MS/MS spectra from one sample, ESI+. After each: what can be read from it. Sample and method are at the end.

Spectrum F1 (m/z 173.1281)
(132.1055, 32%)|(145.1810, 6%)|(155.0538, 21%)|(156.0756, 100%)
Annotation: Tentative composition C8H17N2O2+. A better scan would help confirm this. Some main peaks are unassigned, so the spectrum may be mixed. tR 11.8 min. Energy setting: 35.

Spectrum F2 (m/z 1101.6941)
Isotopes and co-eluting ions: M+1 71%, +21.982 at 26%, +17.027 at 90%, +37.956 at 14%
(339.2350, 6%)|(485.3221, 17%)|(486.3041, 6%)|(504.1931, 6%)
(607.2047, 10%)|(632.2570, 5%)|(647.2847, 30%)|(665.2474, 100%) [C33H37N4O11+]
(891.3416, 6%)|(892.2617, 5%)|(970.5060, 8%)|(988.4285, 5%)
(1043.4066, 24%)|(1083.5707, 35%)
Annotation: [M+H]+ of C60H92N8O11; a weak lead is Aureobasidin A, CCC(C)C1NC(=O)C2CCCN2C(=O)C(Cc2ccccc2)N(C)C(=O)C(Cc2ccccc2)NC(=O)C(C(C)C)N(C)C(=O)C(C(C)CC)OC(=O)C(C(C)(C)O)N(C)C(=O)C(CC(C)C)NC(=O)C(C(C)C)N(C)C1=O or something close to it. Estimated probability 0.56. tR 11.8 min. Energy setting: 35.
Structure candidates for C60H92N8O11 [M+H]+, most likely first: Aureobasidin A, CCC(C)C1NC(=O)C2CCCN2C(=O)C(Cc2ccccc2)N(C)C(=O)C(Cc2ccccc2)NC(=O)C(C(C)C)N(C)C(=O)C(C(C)CC)OC(=O)C(C(C)(C)O)N(C)C(=O)C(CC(C)C)NC(=O)C(C(C)C)N(C)C1=O, p=56% | other, p=44%

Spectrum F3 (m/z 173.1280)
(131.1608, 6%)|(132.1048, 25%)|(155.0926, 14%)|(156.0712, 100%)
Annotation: Tentative composition C8H17N2O2+. A better scan would help confirm this. Some main peaks are unassigned, so the spectrum may be mixed. The spectrum may be mixed. tR 11.8 min. Energy setting: 35.

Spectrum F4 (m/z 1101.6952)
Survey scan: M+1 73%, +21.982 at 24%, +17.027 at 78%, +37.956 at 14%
(339.1550, 6%)|(485.3256, 18%)|(486.2430, 7%)|(504.1828, 6%)
(607.3774, 11%)|(632.3201, 4%)|(647.3328, 31%)|(665.2078, 100%)
(891.5415, 7%)|(892.4653, 6%)|(970.5475, 5%) [C54H76N5O11+]|(988.3975, 4%)
(1043.4053, 18%)|(1083.6542, 34%)
Annotation: [M+H]+ of C60H92N8O11; a weak lead is Aureobasidin A, CCC(C)C1NC(=O)C2CCCN2C(=O)C(Cc2ccccc2)N(C)C(=O)C(Cc2ccccc2)NC(=O)C(C(C)C)N(C)C(=O)C(C(C)CC)OC(=O)C(C(C)(C)O)N(C)C(=O)C(CC(C)C)NC(=O)C(C(C)C)N(C)C1=O or something close to it. A better scan would help confirm this. Estimated probability 0.52. tR 11.8 min. Energy setting: 35.
Structure candidates for C60H92N8O11 [M+H]+, most likely first: Aureobasidin A, CCC(C)C1NC(=O)C2CCCN2C(=O)C(Cc2ccccc2)N(C)C(=O)C(Cc2ccccc2)NC(=O)C(C(C)C)N(C)C(=O)C(C(C)CC)OC(=O)C(C(C)(C)O)N(C)C(=O)C(CC(C)C)NC(=O)C(C(C)C)N(C)C1=O, p=52% | CCC(C)C1OC(=O)C(C(C)(C)O)N(C)C(=O)C(CC(C)C)NC(=O)C(C(C)C)N(C)C(=O)C(CC(C)C)NC(=O)C2CCCN2C(=O)C(Cc2ccccc2)N(C)C(=O)C(Cc2ccccc2)NC(=O)C(C(C)C)N(C)C1=O, p=7% | CCC(C)C1NC(=O)C2CCCN2C(=O)C(Cc2ccccc2)N(C)C(=O)C(Cc2ccccc2)NC(=O)C(C(C)C)N(C)C(=O)C(C(C)CC)OC(=O)C(C(O)CC)N(C)C(=O)C(CC(C)C)NC(=O)C(C(C)C)N(C)C1=O, p=5% | CCC(C)C1NC(=O)C2CCCN2C(=O)C(Cc2ccccc2)N(C)C(=O)C(Cc2ccccc2)NC(=O)C(C(C)C)N(C)C(=O)C(C(C)CC)OC(=O)C(C(C)CO)N(C)C(=O)C(CC(C)C)NC(=O)C(C(C)C)N(C)C1=O, p=3% | other, p=33%

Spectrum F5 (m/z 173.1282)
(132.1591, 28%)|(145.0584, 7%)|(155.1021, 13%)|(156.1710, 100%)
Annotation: Tentative composition C8H17N2O2+. A better scan would help confirm this. Some main peaks are unassigned, so the spectrum may be mixed. The spectrum may be mixed. tR 11.9 min. Energy setting: 35.

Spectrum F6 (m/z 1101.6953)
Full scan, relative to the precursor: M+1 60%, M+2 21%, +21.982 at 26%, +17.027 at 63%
(339.2397, 8%)|(485.3222, 13%)|(486.2681, 10%)|(607.3318, 13%)
(647.2765, 26%)|(665.2429, 100%) [C33H37N4O11+]|(712.4710, 4%)|(891.3214, 5%)
(970.5184, 5%)|(1043.4791, 18%)|(1083.6433, 25%)
Annotation: [M+H]+ of C60H92N8O11; a weak lead is Aureobasidin A, CCC(C)C1NC(=O)C2CCCN2C(=O)C(Cc2ccccc2)N(C)C(=O)C(Cc2ccccc2)NC(=O)C(C(C)C)N(C)C(=O)C(C(C)CC)OC(=O)C(C(C)(C)O)N(C)C(=O)C(CC(C)C)NC(=O)C(C(C)C)N(C)C1=O or something close to it. A better scan would help confirm this. Estimated probability 0.52. tR 11.9 min. Energy setting: 35.
Structure candidates for C60H92N8O11 [M+H]+, most likely first: Aureobasidin A, CCC(C)C1NC(=O)C2CCCN2C(=O)C(Cc2ccccc2)N(C)C(=O)C(Cc2ccccc2)NC(=O)C(C(C)C)N(C)C(=O)C(C(C)CC)OC(=O)C(C(C)(C)O)N(C)C(=O)C(CC(C)C)NC(=O)C(C(C)C)N(C)C1=O, p=52% | CCC(C)C1OC(=O)C(C(C)(C)O)N(C)C(=O)C(CC(C)C)NC(=O)C(C(C)C)N(C)C(=O)C(CC(C)C)NC(=O)C2CCCN2C(=O)C(Cc2ccccc2)N(C)C(=O)C(Cc2ccccc2)NC(=O)C(C(C)C)N(C)C1=O, p=7% | CCC(C)C1NC(=O)C2CCCN2C(=O)C(Cc2ccccc2)N(C)C(=O)C(Cc2ccccc2)NC(=O)C(C(C)C)N(C)C(=O)C(C(C)CC)OC(=O)C(C(O)CC)N(C)C(=O)C(CC(C)C)NC(=O)C(C(C)C)N(C)C1=O, p=5% | CCC(C)C1NC(=O)C2CCCN2C(=O)C(Cc2ccccc2)N(C)C(=O)C(Cc2ccccc2)NC(=O)C(C(C)C)N(C)C(=O)C(C(C)CC)OC(=O)C(C(C)CO)N(C)C(=O)C(CC(C)C)NC(=O)C(C(C)C)N(C)C1=O, p=3% | other, p=33%

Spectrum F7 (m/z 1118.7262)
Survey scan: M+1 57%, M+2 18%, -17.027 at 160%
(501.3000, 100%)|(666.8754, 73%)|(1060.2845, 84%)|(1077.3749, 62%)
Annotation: Tentative composition C60H96N9O11+. Another ion of the same compound would help confirm this. Some main peaks are unassigned, so the spectrum may be mixed. tR 11.9 min. Energy setting: 35.

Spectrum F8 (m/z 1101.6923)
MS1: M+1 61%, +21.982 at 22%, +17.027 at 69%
(339.2840, 7%)|(485.3008, 16%)|(486.3563, 10%)|(607.3546, 12%)
(647.3005, 33%)|(665.2651, 100%)|(891.3770, 8%)|(892.4771, 7%) [C46H66N7O11+]
(970.3662, 5%)|(1043.4036, 21%)|(1083.6614, 27%)
Annotation: [M+H]+ of C60H92N8O11; a weak lead is Aureobasidin A, CCC(C)C1NC(=O)C2CCCN2C(=O)C(Cc2ccccc2)N(C)C(=O)C(Cc2ccccc2)NC(=O)C(C(C)C)N(C)C(=O)C(C(C)CC)OC(=O)C(C(C)(C)O)N(C)C(=O)C(CC(C)C)NC(=O)C(C(C)C)N(C)C1=O or something close to it. A better scan would help confirm this. Estimated probability 0.52. tR 11.9 min. Energy setting: 35.
Structure candidates for C60H92N8O11 [M+H]+, most likely first: Aureobasidin A, CCC(C)C1NC(=O)C2CCCN2C(=O)C(Cc2ccccc2)N(C)C(=O)C(Cc2ccccc2)NC(=O)C(C(C)C)N(C)C(=O)C(C(C)CC)OC(=O)C(C(C)(C)O)N(C)C(=O)C(CC(C)C)NC(=O)C(C(C)C)N(C)C1=O, p=52% | CCC(C)C1OC(=O)C(C(C)(C)O)N(C)C(=O)C(CC(C)C)NC(=O)C(C(C)C)N(C)C(=O)C(CC(C)C)NC(=O)C2CCCN2C(=O)C(Cc2ccccc2)N(C)C(=O)C(Cc2ccccc2)NC(=O)C(C(C)C)N(C)C1=O, p=4% | other, p=44%

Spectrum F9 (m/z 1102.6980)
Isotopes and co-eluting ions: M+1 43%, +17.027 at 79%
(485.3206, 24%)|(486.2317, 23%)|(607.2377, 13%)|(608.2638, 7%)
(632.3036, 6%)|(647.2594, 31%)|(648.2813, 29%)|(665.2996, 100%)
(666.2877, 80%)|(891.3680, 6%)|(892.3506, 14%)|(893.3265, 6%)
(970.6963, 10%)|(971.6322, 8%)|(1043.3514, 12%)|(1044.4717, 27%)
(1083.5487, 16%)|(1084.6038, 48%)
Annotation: [M+H]+ of C60H92N8O11; a weak lead is Aureobasidin A, CCC(C)C1NC(=O)C2CCCN2C(=O)C(Cc2ccccc2)N(C)C(=O)C(Cc2ccccc2)NC(=O)C(C(C)C)N(C)C(=O)C(C(C)CC)OC(=O)C(C(C)(C)O)N(C)C(=O)C(CC(C)C)NC(=O)C(C(C)C)N(C)C1=O or something close to it. The selected precursor is its M+1 isotope peak. Estimated probability 0.52. tR 11.9 min. Energy setting: 35.

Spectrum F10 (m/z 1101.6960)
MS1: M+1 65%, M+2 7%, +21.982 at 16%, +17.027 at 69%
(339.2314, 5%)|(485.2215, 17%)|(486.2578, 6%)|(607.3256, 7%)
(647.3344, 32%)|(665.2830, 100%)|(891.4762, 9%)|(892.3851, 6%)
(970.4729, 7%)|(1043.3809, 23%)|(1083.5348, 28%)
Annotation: [M+H]+ of C60H92N8O11; a weak lead is Aureobasidin A, CCC(C)C1NC(=O)C2CCCN2C(=O)C(Cc2ccccc2)N(C)C(=O)C(Cc2ccccc2)NC(=O)C(C(C)C)N(C)C(=O)C(C(C)CC)OC(=O)C(C(C)(C)O)N(C)C(=O)C(CC(C)C)NC(=O)C(C(C)C)N(C)C1=O or something close to it. Estimated probability 0.56. tR 11.9 min. Energy setting: 35.
Structure candidates for C60H92N8O11 [M+H]+, most likely first: Aureobasidin A, CCC(C)C1NC(=O)C2CCCN2C(=O)C(Cc2ccccc2)N(C)C(=O)C(Cc2ccccc2)NC(=O)C(C(C)C)N(C)C(=O)C(C(C)CC)OC(=O)C(C(C)(C)O)N(C)C(=O)C(CC(C)C)NC(=O)C(C(C)C)N(C)C1=O, p=56% | other, p=44%

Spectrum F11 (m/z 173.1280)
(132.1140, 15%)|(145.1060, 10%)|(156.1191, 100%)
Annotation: Composition C8H17N2O2+; not identified further. A better scan would help confirm this. Some main peaks are unassigned, so the spectrum may be mixed. tR 11.9 min. Energy setting: 35.

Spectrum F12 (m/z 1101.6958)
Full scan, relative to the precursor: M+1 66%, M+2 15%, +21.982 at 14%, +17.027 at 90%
(339.1860, 6%)|(485.2990, 15%)|(486.3131, 9%)|(504.2896, 5%)
(607.2485, 8%)|(647.3961, 26%)|(665.2493, 100%) [C33H37N4O11+]|(891.4111, 5%)
(892.4434, 6%)|(970.5096, 5%)|(988.4717, 7%)|(1043.5001, 18%)
(1083.6958, 26%) [C60H91N8O10+ (loss of H2O)]
Annotation: [M+H]+ of C60H92N8O11; a weak lead is Aureobasidin A, CCC(C)C1NC(=O)C2CCCN2C(=O)C(Cc2ccccc2)N(C)C(=O)C(Cc2ccccc2)NC(=O)C(C(C)C)N(C)C(=O)C(C(C)CC)OC(=O)C(C(C)(C)O)N(C)C(=O)C(CC(C)C)NC(=O)C(C(C)C)N(C)C1=O or something close to it. A better scan would help confirm this. Estimated probability 0.52. tR 12.0 min. Energy setting: 35.
Structure candidates for C60H92N8O11 [M+H]+, most likely first: Aureobasidin A, CCC(C)C1NC(=O)C2CCCN2C(=O)C(Cc2ccccc2)N(C)C(=O)C(Cc2ccccc2)NC(=O)C(C(C)C)N(C)C(=O)C(C(C)CC)OC(=O)C(C(C)(C)O)N(C)C(=O)C(CC(C)C)NC(=O)C(C(C)C)N(C)C1=O, p=52% | CCC(C)C1OC(=O)C(C(C)(C)O)N(C)C(=O)C(CC(C)C)NC(=O)C(C(C)C)N(C)C(=O)C(CC(C)C)NC(=O)C2CCCN2C(=O)C(Cc2ccccc2)N(C)C(=O)C(Cc2ccccc2)NC(=O)C(C(C)C)N(C)C1=O, p=10% | CCC(C)C1N=C(O)C2CCCN2C(=O)C(C(O)c2ccccc2)N(C)C(=O)C(Cc2ccccc2)N=C(O)C(C(C)C)N(C)C(=O)C(C(C)CC)OC(=O)C(C(C)C)N(C)C(=O)C(CC(C)C)N=C(O)C(C(C)C)N(C)C1=O, p=4% | CCC(C)C1NC(=O)C2CCCN2C(=O)C(Cc2ccccc2)N(C)C(=O)C(Cc2ccccc2)NC(=O)C(C(C)C)N(C)C(=O)C(C(C)CC)OC(=O)C(C(O)CC)N(C)C(=O)C(CC(C)C)NC(=O)C(C(C)C)N(C)C1=O, p=4% | CCC(C)C1NC(=O)C2CCCN2C(=O)C(Cc2ccccc2)N(C)C(=O)C(Cc2ccccc2)NC(=O)C(C(C)C)N(C)C(=O)C(C(C)CC)OC(=O)C(C(C)CO)N(C)C(=O)C(CC(C)C)NC(=O)C(C(C)C)N(C)C1=O, p=3% | other, p=27%

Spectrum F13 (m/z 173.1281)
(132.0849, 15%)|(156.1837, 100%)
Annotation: Composition C8H17N2O2+; not identified further. A better scan would help confirm this. Some main peaks are unassigned, so the spectrum may be mixed. tR 12.0 min. Energy setting: 35.

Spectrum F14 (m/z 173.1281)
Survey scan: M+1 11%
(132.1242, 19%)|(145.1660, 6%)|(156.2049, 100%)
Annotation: Composition C8H17N2O2+; not identified further. A better scan would help confirm this. Some main peaks are unassigned, so the spectrum may be mixed. tR 12.0 min. Energy setting: 35.

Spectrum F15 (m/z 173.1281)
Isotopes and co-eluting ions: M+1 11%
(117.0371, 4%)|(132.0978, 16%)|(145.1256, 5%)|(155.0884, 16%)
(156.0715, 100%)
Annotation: Tentative composition C8H17N2O2+. Another ion of the same compound would help confirm this. Some main peaks are unassigned, so the spectrum may be mixed. tR 12.0 min. Energy setting: 35.

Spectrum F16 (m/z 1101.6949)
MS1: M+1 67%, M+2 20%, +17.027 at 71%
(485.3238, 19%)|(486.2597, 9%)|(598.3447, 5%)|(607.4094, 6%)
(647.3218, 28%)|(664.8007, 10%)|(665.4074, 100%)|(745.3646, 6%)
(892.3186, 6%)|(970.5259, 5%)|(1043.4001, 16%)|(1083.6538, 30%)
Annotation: [M+H]+ of C60H92N8O11; a weak lead is Aureobasidin A, CCC(C)C1NC(=O)C2CCCN2C(=O)C(Cc2ccccc2)N(C)C(=O)C(Cc2ccccc2)NC(=O)C(C(C)C)N(C)C(=O)C(C(C)CC)OC(=O)C(C(C)(C)O)N(C)C(=O)C(CC(C)C)NC(=O)C(C(C)C)N(C)C1=O or something close to it. A better scan would help confirm this. Estimated probability 0.52. tR 12.0 min. Energy setting: 35.
Structure candidates for C60H92N8O11 [M+H]+, most likely first: Aureobasidin A, CCC(C)C1NC(=O)C2CCCN2C(=O)C(Cc2ccccc2)N(C)C(=O)C(Cc2ccccc2)NC(=O)C(C(C)C)N(C)C(=O)C(C(C)CC)OC(=O)C(C(C)(C)O)N(C)C(=O)C(CC(C)C)NC(=O)C(C(C)C)N(C)C1=O, p=52% | CCC(C)C1OC(=O)C(C(C)(C)O)N(C)C(=O)C(CC(C)C)NC(=O)C(C(C)C)N(C)C(=O)C(CC(C)C)NC(=O)C2CCCN2C(=O)C(Cc2ccccc2)N(C)C(=O)C(Cc2ccccc2)NC(=O)C(C(C)C)N(C)C1=O, p=10% | CCC(C)C1N=C(O)C2CCCN2C(=O)C(C(O)c2ccccc2)N(C)C(=O)C(Cc2ccccc2)N=C(O)C(C(C)C)N(C)C(=O)C(C(C)CC)OC(=O)C(C(C)C)N(C)C(=O)C(CC(C)C)N=C(O)C(C(C)C)N(C)C1=O, p=4% | CCC(C)C1NC(=O)C2CCCN2C(=O)C(Cc2ccccc2)N(C)C(=O)C(Cc2ccccc2)NC(=O)C(C(C)C)N(C)C(=O)C(C(C)CC)OC(=O)C(C(O)CC)N(C)C(=O)C(CC(C)C)NC(=O)C(C(C)C)N(C)C1=O, p=4% | CCC(C)C1NC(=O)C2CCCN2C(=O)C(Cc2ccccc2)N(C)C(=O)C(Cc2ccccc2)NC(=O)C(C(C)C)N(C)C(=O)C(C(C)CC)OC(=O)C(C(C)CO)N(C)C(=O)C(CC(C)C)NC(=O)C(C(C)C)N(C)C1=O, p=3% | other, p=27%

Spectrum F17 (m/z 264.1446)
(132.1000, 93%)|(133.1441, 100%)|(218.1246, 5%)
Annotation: Tentative composition C11H22NO6+. A better scan would help confirm this. Some main peaks are unassigned, so the spectrum may be mixed. tR 12.0 min. Energy setting: 35.

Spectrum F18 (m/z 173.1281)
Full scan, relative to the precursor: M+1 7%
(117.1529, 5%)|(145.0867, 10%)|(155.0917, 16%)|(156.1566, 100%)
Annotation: Tentative composition C8H17N2O2+. Another ion of the same compound would help confirm this. Some main peaks are unassigned, so the spectrum may be mixed. tR 12.1 min. Energy setting: 35.

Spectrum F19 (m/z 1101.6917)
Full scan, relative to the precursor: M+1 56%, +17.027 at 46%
(485.3020, 17%)|(486.3053, 8%)|(504.2617, 4%)|(607.3683, 10%)
(647.2178, 29%)|(665.2822, 100%) [C34H41N4O10+]|(745.3683, 5%)|(891.3561, 7%)
(892.3551, 7%)|(970.4698, 6%)|(988.5342, 5%)|(1043.5510, 16%)
(1083.6539, 30%)
Annotation: [M+H]+ of C60H92N8O11; a weak lead is Aureobasidin A, CCC(C)C1NC(=O)C2CCCN2C(=O)C(Cc2ccccc2)N(C)C(=O)C(Cc2ccccc2)NC(=O)C(C(C)C)N(C)C(=O)C(C(C)CC)OC(=O)C(C(C)(C)O)N(C)C(=O)C(CC(C)C)NC(=O)C(C(C)C)N(C)C1=O or something close to it. A better scan would help confirm this. Estimated probability 0.52. tR 12.1 min. Energy setting: 35.
Structure candidates for C60H92N8O11 [M+H]+, most likely first: Aureobasidin A, CCC(C)C1NC(=O)C2CCCN2C(=O)C(Cc2ccccc2)N(C)C(=O)C(Cc2ccccc2)NC(=O)C(C(C)C)N(C)C(=O)C(C(C)CC)OC(=O)C(C(C)(C)O)N(C)C(=O)C(CC(C)C)NC(=O)C(C(C)C)N(C)C1=O, p=52% | CCC(C)C1OC(=O)C(C(C)(C)O)N(C)C(=O)C(CC(C)C)NC(=O)C(C(C)C)N(C)C(=O)C(CC(C)C)NC(=O)C2CCCN2C(=O)C(Cc2ccccc2)N(C)C(=O)C(Cc2ccccc2)NC(=O)C(C(C)C)N(C)C1=O, p=10% | CCC(C)C1N=C(O)C2CCCN2C(=O)C(C(O)c2ccccc2)N(C)C(=O)C(Cc2ccccc2)N=C(O)C(C(C)C)N(C)C(=O)C(C(C)CC)OC(=O)C(C(C)C)N(C)C(=O)C(CC(C)C)N=C(O)C(C(C)C)N(C)C1=O, p=4% | CCC(C)C1NC(=O)C2CCCN2C(=O)C(Cc2ccccc2)N(C)C(=O)C(Cc2ccccc2)NC(=O)C(C(C)C)N(C)C(=O)C(C(C)CC)OC(=O)C(C(O)CC)N(C)C(=O)C(CC(C)C)NC(=O)C(C(C)C)N(C)C1=O, p=4% | CCC(C)C1NC(=O)C2CCCN2C(=O)C(Cc2ccccc2)N(C)C(=O)C(Cc2ccccc2)NC(=O)C(C(C)C)N(C)C(=O)C(C(C)CC)OC(=O)C(C(C)CO)N(C)C(=O)C(CC(C)C)NC(=O)C(C(C)C)N(C)C1=O, p=3% | other, p=27%

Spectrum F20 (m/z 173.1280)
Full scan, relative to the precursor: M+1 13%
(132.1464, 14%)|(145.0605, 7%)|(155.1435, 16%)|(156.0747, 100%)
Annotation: Tentative composition C8H17N2O2+. Another ion of the same compound would help confirm this. Some main peaks are unassigned, so the spectrum may be mixed. tR 12.1 min. Energy setting: 35.

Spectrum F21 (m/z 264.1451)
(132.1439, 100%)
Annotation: Tentative composition C11H22NO6+. A better scan would help confirm this. Some main peaks are unassigned, so the spectrum may be mixed. tR 12.1 min. Energy setting: 35.

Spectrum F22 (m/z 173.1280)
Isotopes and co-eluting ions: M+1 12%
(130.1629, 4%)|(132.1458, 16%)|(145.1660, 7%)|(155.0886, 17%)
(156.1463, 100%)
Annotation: Tentative composition C8H17N2O2+. Another ion of the same compound would help confirm this. Some main peaks are unassigned, so the spectrum may be mixed. tR 12.1 min. Energy setting: 35.

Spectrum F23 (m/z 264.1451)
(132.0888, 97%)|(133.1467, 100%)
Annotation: Tentative composition C11H22NO6+. A better scan would help confirm this. Some main peaks are unassigned, so the spectrum may be mixed. tR 12.1 min. Energy setting: 35.

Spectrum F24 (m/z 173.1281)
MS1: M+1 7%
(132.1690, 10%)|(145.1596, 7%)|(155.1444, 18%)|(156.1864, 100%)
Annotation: Tentative composition C8H17N2O2+. Another ion of the same compound would help confirm this. Some main peaks are unassigned, so the spectrum may be mixed. tR 12.1 min. Energy setting: 35.

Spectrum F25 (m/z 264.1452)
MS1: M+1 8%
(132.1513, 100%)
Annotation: Tentative composition C11H22NO6+. A better scan would help confirm this. Some main peaks are unassigned, so the spectrum may be mixed. tR 12.2 min. Energy setting: 35.

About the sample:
Study organism: Brassica oleracea var. capitata
Acquired on: LTQ-FT (Thermo Fisher Scientific)
Sample metadata: cultivar: Kanpachi; tissue: leaf; organism: Brassica oleracea var. capitata
Project: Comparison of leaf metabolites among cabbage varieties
